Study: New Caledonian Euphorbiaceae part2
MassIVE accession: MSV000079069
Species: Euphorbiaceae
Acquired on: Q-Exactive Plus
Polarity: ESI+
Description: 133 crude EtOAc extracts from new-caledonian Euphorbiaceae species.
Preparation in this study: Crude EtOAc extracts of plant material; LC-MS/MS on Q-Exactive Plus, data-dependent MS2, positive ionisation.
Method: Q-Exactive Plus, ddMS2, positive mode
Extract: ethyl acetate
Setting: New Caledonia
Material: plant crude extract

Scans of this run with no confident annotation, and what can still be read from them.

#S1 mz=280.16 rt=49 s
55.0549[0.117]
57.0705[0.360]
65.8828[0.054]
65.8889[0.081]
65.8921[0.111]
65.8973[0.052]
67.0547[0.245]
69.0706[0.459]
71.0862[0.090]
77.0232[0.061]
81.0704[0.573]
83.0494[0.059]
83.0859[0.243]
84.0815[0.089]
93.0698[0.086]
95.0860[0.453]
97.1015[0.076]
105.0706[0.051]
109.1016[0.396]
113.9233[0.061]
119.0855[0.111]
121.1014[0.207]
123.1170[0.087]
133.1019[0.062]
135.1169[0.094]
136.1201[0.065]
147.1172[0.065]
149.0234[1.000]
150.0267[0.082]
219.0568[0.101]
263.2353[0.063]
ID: Fragments with one fitting formula: 97.1015 C7H13+, 83.0859 C6H11+, 81.0704 C6H9+, 77.0232 C2H5O3+, 67.0547 C5H7+.

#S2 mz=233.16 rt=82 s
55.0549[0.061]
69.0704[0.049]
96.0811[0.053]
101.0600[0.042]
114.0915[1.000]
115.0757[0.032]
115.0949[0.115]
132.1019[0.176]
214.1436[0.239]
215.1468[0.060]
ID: Fragments with one fitting formula: 132.1019 C6H14NO2+, 114.0915 C6H12NO+, 96.0811 C6H10N+.

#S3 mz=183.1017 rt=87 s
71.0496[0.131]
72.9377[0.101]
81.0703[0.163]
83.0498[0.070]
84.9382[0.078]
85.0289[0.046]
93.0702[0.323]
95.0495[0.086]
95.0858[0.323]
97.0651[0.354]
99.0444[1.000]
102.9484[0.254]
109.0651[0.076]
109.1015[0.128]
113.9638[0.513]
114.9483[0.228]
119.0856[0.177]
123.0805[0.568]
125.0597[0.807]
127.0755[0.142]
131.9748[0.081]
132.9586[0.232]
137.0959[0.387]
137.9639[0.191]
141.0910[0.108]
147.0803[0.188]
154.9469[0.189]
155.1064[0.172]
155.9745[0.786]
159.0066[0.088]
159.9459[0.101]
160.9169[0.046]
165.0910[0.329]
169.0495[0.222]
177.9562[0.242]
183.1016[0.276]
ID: Fragments with one fitting formula: 155.1064 C9H15O2+, 141.0910 C8H13O2+, 137.0959 C9H13O+, 127.0755 C7H11O2+, 125.0597 C7H9O2+, 123.0805 C8H11O+, 119.0856 C9H11+, 109.1015 C8H13+, 109.0651 C7H9O+, 99.0444 C5H7O2+, 97.0651 C6H9O+, 95.0858 C7H11+, 95.0495 C6H7O+, 93.0702 C7H9+, 81.0703 C6H9+, 71.0496 C4H7O+.

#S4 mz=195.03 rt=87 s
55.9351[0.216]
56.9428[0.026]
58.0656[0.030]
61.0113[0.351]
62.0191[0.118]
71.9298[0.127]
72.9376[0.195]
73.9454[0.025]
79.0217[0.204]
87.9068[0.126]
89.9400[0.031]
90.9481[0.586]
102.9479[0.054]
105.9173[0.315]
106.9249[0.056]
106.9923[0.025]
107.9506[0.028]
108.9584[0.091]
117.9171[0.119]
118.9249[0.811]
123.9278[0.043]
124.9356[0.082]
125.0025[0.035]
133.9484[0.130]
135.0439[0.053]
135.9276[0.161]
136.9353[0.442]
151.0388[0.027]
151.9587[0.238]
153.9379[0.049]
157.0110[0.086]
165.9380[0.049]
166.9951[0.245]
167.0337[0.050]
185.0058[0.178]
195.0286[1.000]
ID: Likely inorganic or metal-containing ion. Confidence 0.80.

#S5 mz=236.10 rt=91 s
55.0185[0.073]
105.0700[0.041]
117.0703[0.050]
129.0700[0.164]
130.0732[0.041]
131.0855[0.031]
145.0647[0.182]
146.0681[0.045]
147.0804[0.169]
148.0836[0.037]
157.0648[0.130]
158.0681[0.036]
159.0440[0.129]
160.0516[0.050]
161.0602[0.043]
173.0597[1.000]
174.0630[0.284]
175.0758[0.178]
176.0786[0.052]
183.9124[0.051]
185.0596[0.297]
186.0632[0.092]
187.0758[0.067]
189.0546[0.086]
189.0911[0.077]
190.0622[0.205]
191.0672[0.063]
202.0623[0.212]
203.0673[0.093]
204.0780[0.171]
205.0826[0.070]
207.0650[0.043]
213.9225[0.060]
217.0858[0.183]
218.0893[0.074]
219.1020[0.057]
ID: The ion is C13H15O4+. The selected precursor is its M+1 isotope peak. Confidence 0.98.

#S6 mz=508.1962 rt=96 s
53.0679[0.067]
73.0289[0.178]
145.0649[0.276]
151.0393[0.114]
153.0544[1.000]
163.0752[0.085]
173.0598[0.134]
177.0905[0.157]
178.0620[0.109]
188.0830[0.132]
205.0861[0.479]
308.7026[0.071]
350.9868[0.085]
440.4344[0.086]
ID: Fragments with one fitting formula: 153.0544 C8H9O3+, 73.0289 C3H5O2+.

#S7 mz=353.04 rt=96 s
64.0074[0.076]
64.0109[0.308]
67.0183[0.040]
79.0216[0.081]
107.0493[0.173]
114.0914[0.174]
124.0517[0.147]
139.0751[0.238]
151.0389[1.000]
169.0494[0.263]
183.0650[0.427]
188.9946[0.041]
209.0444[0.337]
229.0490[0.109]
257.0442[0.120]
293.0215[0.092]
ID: Fragments with one fitting formula: 114.0914 C6H12NO+, 107.0493 C7H7O+.

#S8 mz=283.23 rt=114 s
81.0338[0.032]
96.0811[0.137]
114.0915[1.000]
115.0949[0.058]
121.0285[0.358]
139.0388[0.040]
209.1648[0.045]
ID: Not annotated.

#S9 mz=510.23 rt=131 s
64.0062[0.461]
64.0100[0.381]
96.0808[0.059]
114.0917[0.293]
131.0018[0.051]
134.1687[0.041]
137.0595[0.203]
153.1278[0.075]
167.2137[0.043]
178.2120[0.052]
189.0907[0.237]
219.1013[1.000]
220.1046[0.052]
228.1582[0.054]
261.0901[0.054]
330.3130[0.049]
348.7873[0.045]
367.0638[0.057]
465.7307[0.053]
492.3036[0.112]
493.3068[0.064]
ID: Fragments with one fitting formula: 153.1278 C10H17O+, 114.0917 C6H12NO+, 96.0808 C6H10N+.

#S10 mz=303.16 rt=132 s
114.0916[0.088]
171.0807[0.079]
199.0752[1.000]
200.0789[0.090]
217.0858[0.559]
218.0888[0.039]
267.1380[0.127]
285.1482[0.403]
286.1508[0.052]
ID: Fragments with one fitting formula: 114.0916 C6H12NO+.

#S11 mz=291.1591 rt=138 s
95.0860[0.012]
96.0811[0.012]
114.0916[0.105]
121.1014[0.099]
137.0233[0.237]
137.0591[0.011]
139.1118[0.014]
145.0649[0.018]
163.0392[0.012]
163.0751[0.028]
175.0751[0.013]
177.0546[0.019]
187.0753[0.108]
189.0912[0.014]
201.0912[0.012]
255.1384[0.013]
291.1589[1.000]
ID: Fragments with one fitting formula: 139.1118 C9H15O+, 114.0916 C6H12NO+, 96.0811 C6H10N+, 95.0860 C7H11+.

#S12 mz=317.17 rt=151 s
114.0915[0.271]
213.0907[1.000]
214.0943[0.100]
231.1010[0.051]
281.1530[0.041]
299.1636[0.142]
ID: Fragments with one fitting formula: 114.0915 C6H12NO+.

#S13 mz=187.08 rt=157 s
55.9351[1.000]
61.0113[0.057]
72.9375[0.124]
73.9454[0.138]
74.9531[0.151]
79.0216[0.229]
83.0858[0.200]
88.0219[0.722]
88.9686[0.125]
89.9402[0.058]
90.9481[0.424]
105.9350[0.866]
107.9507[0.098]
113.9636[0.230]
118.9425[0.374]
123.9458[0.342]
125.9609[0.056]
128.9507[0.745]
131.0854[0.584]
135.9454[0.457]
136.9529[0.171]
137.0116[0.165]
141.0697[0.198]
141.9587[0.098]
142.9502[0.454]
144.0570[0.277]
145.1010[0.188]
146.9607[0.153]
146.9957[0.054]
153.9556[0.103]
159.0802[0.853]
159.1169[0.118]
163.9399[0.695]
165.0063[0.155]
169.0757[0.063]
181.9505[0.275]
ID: Fragments with one fitting formula: 83.0858 C6H11+.

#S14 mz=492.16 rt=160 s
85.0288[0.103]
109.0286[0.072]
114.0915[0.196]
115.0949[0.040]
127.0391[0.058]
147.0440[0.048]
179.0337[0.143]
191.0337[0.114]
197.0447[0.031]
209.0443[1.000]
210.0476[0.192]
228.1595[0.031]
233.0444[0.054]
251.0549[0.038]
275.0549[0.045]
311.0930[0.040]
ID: Tentative composition C24H27O11+. The selected precursor is its M+1 isotope peak. Confidence 0.55.

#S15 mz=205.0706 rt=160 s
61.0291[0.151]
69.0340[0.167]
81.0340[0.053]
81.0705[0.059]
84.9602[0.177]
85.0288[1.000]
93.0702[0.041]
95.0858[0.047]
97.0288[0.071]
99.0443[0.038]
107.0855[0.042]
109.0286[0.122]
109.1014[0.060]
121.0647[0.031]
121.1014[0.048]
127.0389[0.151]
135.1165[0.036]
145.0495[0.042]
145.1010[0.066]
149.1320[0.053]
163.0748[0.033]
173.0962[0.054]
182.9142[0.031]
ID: Fragments with one fitting formula: 127.0389 C6H7O3+, 97.0288 C5H5O2+, 85.0288 C4H5O2+, 81.0705 C6H9+, 81.0340 C5H5O+, 69.0340 C4H5O+.

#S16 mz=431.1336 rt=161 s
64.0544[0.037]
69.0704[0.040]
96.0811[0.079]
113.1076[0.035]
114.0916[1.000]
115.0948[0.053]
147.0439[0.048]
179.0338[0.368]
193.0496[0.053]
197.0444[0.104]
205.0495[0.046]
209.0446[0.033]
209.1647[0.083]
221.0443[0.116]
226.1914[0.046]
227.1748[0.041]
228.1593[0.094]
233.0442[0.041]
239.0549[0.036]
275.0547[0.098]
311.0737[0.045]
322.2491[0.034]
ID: Fragments with one fitting formula: 114.0916 C6H12NO+, 96.0811 C6H10N+.
